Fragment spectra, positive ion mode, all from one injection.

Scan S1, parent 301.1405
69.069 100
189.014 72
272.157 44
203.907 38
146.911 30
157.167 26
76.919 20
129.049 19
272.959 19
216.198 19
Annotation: Best ion formula, uncertain: C16H22NaO4+. A better scan would help confirm this. Retention 1187 s.

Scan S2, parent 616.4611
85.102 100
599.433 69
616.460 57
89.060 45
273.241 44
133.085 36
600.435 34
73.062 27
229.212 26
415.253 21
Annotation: Best ion formula, uncertain: C30H66NO11+. Retention 1188 s.

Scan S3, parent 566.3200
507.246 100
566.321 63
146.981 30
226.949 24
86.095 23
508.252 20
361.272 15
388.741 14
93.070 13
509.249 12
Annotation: Tentatively the lipid LPC 20:4 (C28H50NO7P, [M+Na]+). Retention 1188 s.
Fragment ions: 566.321 C28H50NNaO7P+ precursor | 507.246 C25H41NaO7P+ loss of C3H9N | 93.070 C7H9+

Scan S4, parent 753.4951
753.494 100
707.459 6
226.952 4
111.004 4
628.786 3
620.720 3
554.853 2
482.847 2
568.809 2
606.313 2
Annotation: Best ion formula, uncertain: C36H74NaO14+. Another ion of the same compound would help confirm this. Retention 1193 s.

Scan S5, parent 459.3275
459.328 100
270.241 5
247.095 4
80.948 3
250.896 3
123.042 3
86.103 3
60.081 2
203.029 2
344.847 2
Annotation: Best ion formula, uncertain: C23H48NaO7+. Another ion of the same compound would help confirm this. Retention 1193 s.

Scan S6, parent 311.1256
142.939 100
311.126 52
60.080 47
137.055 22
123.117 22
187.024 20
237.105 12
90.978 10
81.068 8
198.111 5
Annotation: Formula: undetermined. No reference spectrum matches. Retention 1195 s.

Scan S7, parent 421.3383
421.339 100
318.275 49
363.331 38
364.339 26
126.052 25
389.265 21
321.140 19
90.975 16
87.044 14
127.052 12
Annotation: Best ion formula, uncertain: C23H46N2NaO3+. A better scan would help confirm this. Retention 1196 s.

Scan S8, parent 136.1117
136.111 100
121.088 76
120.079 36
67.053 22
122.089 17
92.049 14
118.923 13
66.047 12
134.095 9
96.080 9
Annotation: Ion formula C9H14N+; adduct and structure open. A better scan would help confirm this. Retention 1198 s.
Fragment ions: 136.111 C9H14N+ precursor | 121.088 C8H11N+• | 96.080 C6H10N+ loss of C3H4 | 92.049 C6H6N+ loss of C3H8 | 67.053 C5H7+ loss of C4H7N

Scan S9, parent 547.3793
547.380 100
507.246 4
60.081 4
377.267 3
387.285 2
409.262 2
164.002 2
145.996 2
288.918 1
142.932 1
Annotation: Best ion formula, uncertain: C27H56NaO9+. Another ion of the same compound would help confirm this. Retention 1198 s.

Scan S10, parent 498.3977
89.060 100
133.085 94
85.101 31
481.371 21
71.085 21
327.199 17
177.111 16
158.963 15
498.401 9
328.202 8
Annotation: Tentatively CCCCCCCCCCCOCCOCCOCCOCCOCCOCCOCCO or a related isomer (C25H52O8, [M+NH4]+). Class: Organooxygen compounds. Retention 1201 s.
Candidates for C25H52O8 [M+NH4]+, with the chance of each: CCCCCCCCCCCOCCOCCOCCOCCOCCOCCOCCO, p=0.52 | something else, p=0.48
Fragment ions: 498.401 C25H56NO8+ precursor | 481.371 C25H53O8+ loss of NH3 | 177.111 C8H17O4+ | 133.085 C6H13O3+ | 89.060 C4H9O2+ | 85.101 C6H13+ | 71.085 C5H11+

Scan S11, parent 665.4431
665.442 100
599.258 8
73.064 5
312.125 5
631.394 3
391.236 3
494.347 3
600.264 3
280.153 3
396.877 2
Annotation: Best ion formula, uncertain: C32H66NaO12+. Another ion of the same compound would help confirm this. Retention 1201 s.

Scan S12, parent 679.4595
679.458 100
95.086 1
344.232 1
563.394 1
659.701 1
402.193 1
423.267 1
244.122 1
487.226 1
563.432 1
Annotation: Ion formula C33H68NaO12+; adduct and structure open. Another ion of the same compound would help confirm this. Retention 1204 s.

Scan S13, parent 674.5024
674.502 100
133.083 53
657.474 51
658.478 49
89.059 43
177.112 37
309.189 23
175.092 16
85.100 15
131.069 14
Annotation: Best ion formula, uncertain: C33H72NO12+. Retention 1204 s.

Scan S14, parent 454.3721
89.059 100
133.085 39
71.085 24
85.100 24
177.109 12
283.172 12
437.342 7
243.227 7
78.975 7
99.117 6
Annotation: Best ion formula, uncertain: C23H52NO7+. A better scan would help confirm this. Retention 1206 s.
Candidates for C23H48O7 [M+NH4]+, with the chance of each: CCCCCCCCCCCOCCOCCOCCOCCOCCOCCO, p=0.20 | CCCCCCCCCCCCOCC(O)COCCOCCOCCOCCO, p=0.04 | something else, p=0.76
Fragment ions: 99.117 C7H15+ | 89.059 C4H9O2+ | 85.100 C6H13+ | 71.085 C5H11+

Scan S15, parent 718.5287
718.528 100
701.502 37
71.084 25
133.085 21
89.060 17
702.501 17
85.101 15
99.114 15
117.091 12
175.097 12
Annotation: Best ion formula, uncertain: C35H76NO13+. Retention 1207 s.
Fragment ions: 718.528 C35H76NO13+ precursor | 702.501 C34H72NO13+ loss of CH4 | 701.502 C35H73O13+ loss of NH3 | 175.097 C8H15O4+ | 133.085 C6H13O3+ | 117.091 C6H13O2+ | 89.060 C4H9O2+ | 85.101 C6H13+ | 71.084 C5H11+

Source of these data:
Organism: Homo sapiens
MS platform: 6540 Q-TOF LC/MS
Study design: Human MAIT cells from healthy donors were stimulated for 16 h with cytokines (IL-12/IL-18), anti-CD3/CD28 antibodies or both, and compared with unstimulated cells. The study asks how TCR-dependent and TCR-independent stimulation change the intracellular metabolome.
Material: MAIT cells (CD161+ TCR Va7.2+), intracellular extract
Time: 16 h
Treatment: IL-12/IL-18 plus anti-CD3/CD28
Project: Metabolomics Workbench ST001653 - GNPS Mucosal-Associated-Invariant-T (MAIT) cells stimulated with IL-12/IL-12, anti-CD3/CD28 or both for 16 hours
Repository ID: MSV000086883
